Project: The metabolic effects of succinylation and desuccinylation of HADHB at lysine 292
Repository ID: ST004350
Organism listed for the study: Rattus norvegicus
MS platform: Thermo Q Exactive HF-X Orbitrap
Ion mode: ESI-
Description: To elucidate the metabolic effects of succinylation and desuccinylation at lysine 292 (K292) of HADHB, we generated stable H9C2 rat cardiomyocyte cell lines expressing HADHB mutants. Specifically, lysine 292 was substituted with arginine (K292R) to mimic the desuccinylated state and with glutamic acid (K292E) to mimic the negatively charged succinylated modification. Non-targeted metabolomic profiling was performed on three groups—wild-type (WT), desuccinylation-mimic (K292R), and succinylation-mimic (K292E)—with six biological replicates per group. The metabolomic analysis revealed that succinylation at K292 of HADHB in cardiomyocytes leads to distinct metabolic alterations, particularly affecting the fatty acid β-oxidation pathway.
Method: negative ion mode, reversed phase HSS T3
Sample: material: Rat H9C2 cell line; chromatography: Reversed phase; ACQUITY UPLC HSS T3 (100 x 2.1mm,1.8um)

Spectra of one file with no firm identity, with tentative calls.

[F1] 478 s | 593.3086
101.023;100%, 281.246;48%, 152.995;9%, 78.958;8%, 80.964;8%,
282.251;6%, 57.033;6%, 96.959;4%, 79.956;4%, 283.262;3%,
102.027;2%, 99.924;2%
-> Best ion formula, uncertain: C28H50O11P-.
Peak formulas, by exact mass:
- 281.246 C18H33O2-
- 152.995 C3H6O5P-
- 101.023 C4H5O3-
- 78.958 O3P-
- 57.033 C3H5O-

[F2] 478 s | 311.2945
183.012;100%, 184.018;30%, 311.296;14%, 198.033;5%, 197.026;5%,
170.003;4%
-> Best ion formula, uncertain: C20H39O2-.

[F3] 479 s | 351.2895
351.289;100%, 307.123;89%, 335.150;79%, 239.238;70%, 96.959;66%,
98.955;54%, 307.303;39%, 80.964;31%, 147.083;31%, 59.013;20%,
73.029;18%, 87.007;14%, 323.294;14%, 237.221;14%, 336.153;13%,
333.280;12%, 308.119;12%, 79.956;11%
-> Best ion formula, uncertain: C22H39O3-.

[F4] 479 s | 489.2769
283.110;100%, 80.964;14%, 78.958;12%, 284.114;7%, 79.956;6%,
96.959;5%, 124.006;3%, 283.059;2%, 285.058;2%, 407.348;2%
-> Best ion formula, uncertain: C28H42O5P-. A better scan would help confirm this.

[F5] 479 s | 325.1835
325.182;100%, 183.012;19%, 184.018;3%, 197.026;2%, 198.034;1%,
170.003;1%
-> Composition C18H29O3S-; not identified further.

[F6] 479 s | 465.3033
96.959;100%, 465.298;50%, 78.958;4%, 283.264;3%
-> [M-H]- of C27H46O4S; best candidate, uncertain: cholesterol sulfate, CC(C)CCCC(C)C1CCC2C3CC=C4CC(OS(=O)(=O)O)CCC4(C)C3CCC12C. Likely class: Steroids and steroid derivatives.
Peak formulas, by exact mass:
- 465.298 C27H45O4S- (precursor)
- 96.959 HO4S-
Chance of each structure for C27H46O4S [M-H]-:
- cholesterol sulfate, CC(C)CCCC(C)C1CCC2C3CC=C4CC(OS(=O)(=O)O)CCC4(C)C3CCC12C, p=0.50
- CC(CCC(C)(C)C)C1CCC2C3CC=C4CC(OS(=O)(=O)O)CCC4(C)C3CCC12C, p=0.11
- CC(C)CCCC(C)C1CC2C3CC=C4CC(OS(=O)(=O)O)CCC4(C)C3CCC2(C)C1, p=0.04
- none of these, p=0.35

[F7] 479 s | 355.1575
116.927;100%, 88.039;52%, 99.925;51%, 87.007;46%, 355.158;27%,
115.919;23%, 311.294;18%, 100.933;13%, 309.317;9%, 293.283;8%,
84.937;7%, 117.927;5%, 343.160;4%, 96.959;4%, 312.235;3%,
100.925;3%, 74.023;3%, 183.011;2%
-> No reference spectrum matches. No formula scored well. Fragments with one fitting formula: 88.039 C3H6NO2-, 87.007 C3H3O3-.

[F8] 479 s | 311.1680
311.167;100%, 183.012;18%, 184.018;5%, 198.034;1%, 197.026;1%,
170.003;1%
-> C17H27O3S-; most likely C17H28O3S as [M-H]-. No structure assigned.

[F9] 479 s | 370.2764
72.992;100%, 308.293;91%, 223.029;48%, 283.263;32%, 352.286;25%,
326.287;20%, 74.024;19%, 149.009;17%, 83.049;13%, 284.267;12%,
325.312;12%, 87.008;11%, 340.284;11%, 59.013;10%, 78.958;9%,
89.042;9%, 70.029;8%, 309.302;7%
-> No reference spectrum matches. No formula scored well. Fragments with one fitting formula: 87.008 C3H3O3-, 74.024 C2H4NO2-, 70.029 C3H4NO-, 59.013 C2H3O2-. Often a marker: 74.024 (glycinate); isomers are possible.

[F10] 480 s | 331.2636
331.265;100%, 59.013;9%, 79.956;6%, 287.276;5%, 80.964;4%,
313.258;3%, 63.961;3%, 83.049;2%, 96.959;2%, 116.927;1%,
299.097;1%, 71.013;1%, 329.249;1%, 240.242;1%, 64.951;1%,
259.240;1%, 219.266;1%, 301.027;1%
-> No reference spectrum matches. No formula scored well. Fragments with one fitting formula: 59.013 C2H3O2-.

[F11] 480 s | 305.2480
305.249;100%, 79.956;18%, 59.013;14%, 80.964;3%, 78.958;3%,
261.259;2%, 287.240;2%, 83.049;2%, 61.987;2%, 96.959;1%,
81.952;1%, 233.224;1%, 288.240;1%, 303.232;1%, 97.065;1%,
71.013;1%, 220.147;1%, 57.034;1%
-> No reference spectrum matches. No formula scored well. Fragments with one fitting formula: 83.049 C5H7O-, 59.013 C2H3O2-.

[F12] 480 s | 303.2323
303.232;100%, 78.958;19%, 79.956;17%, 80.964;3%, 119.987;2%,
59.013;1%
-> Best ion formula, uncertain: C20H31O2-.

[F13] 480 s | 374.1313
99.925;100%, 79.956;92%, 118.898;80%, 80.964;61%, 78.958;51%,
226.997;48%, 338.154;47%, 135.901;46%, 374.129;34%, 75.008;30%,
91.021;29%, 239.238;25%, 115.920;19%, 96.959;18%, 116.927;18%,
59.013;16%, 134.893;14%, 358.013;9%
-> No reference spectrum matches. No formula scored well. Fragments with one fitting formula: 75.008 C2H3O3-, 59.013 C2H3O2-.

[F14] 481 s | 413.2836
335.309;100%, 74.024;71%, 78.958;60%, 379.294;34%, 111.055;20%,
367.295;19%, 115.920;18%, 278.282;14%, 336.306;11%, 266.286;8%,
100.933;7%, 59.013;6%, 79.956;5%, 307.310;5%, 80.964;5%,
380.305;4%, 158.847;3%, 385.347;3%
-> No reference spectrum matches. No formula scored well. Neutral losses: H2S to 379.294. Fragments with one fitting formula: 111.055 C5H7N2O-, 74.024 C2H4NO2-, 59.013 C2H3O2-. Often a marker: 74.024 (glycinate); isomers are possible.

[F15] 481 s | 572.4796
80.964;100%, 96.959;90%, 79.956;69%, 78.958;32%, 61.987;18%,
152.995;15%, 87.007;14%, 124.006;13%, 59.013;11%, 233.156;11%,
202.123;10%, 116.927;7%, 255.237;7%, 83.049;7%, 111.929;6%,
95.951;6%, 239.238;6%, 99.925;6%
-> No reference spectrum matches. No formula scored well. Fragments with one fitting formula: 87.007 C3H3O3-, 59.013 C2H3O2-.

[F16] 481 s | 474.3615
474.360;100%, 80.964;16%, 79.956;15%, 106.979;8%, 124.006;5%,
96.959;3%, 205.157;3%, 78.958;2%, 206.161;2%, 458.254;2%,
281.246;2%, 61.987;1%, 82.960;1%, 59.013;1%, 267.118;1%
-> [M-H]- of C26H53NO4S; a weak lead is N-tetracosanoyl-taurine, CCCCCCCCCCCCCCCCCCCCCCCC(=O)NCCS(=O)(=O)O or something close to it. Likely class: Fatty Acyls.
Peak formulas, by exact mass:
- 474.360 C26H52NO4S- (precursor)
- 281.246 C18H33O2- (loss of C8H19NO2S)
- 205.157 C14H21O-
- 124.006 C2H6NO3S-
- 106.979 C2H3O3S-
- 96.959 HO4S-
- 80.964 HO3S-
Chance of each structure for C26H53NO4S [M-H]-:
- N-tetracosanoyl-taurine, CCCCCCCCCCCCCCCCCCCCCCCC(=O)NCCS(=O)(=O)O, p=0.63
- none of these, p=0.37

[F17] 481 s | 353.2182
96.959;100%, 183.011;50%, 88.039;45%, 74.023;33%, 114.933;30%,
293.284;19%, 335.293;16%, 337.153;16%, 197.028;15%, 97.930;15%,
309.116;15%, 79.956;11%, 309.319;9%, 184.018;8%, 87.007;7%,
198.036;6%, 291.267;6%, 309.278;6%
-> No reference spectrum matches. No formula scored well. Fragments with one fitting formula: 88.039 C3H6NO2-.

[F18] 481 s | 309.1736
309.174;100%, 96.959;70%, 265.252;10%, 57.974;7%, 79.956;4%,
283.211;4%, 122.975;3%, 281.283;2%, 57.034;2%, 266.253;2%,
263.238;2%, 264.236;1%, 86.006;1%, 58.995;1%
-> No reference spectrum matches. Tentative formulas, best first: C14H29O5S- 0.56. The first would be C14H30O5S as [M-H]-. If C14H29O5S-: peaks explained: 122.975 C2H3O4S-, 96.959 HO4S-.

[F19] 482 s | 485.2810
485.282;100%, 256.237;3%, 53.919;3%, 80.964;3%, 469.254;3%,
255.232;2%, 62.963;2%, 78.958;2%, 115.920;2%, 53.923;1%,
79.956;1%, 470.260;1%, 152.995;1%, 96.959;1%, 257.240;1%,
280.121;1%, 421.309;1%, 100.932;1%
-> Best ion formula, uncertain: C29H42O4P-.

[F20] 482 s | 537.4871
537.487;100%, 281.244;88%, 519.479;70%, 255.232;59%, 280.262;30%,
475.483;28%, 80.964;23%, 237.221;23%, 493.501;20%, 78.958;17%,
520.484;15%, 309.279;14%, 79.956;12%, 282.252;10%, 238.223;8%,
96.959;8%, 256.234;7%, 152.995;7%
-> C34H65O4-; most likely C34H66O4 as [M-H]-. No structure assigned.

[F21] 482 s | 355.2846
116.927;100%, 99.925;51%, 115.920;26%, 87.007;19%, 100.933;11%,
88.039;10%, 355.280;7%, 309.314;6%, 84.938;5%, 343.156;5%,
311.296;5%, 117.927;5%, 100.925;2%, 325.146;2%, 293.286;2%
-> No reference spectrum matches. No formula scored well. Fragments with one fitting formula: 88.039 C3H6NO2-, 87.007 C3H3O3-.

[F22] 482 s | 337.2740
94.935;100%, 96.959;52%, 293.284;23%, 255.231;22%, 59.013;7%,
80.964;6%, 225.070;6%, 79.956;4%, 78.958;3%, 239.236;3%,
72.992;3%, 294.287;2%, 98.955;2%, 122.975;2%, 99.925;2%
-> Best ion formula, uncertain: C21H37O3-.

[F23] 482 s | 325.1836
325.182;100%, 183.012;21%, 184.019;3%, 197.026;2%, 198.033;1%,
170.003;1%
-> Composition C18H29O3S-; not identified further.

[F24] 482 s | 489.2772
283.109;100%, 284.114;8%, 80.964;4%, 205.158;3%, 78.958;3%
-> C28H42O5P-; most likely C28H43O5P as [M-H]-. No structure assigned.
Peak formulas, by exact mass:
- 283.109 C14H20O4P-

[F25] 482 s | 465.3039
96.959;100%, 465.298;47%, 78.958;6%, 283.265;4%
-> [M-H]- of C27H46O4S; best candidate, uncertain: cholesterol sulfate, CC(C)CCCC(C)C1CCC2C3CC=C4CC(OS(=O)(=O)O)CCC4(C)C3CCC12C. Likely class: Steroids and steroid derivatives.
Peak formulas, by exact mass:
- 465.298 C27H45O4S- (precursor)
- 96.959 HO4S-
Chance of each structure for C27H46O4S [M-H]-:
- cholesterol sulfate, CC(C)CCCC(C)C1CCC2C3CC=C4CC(OS(=O)(=O)O)CCC4(C)C3CCC12C, p=0.50
- CC(CCC(C)(C)C)C1CCC2C3CC=C4CC(OS(=O)(=O)O)CCC4(C)C3CCC12C, p=0.11
- CC(C)CCCC(C)C1CC2C3CC=C4CC(OS(=O)(=O)O)CCC4(C)C3CCC2(C)C1, p=0.04
- none of these, p=0.35
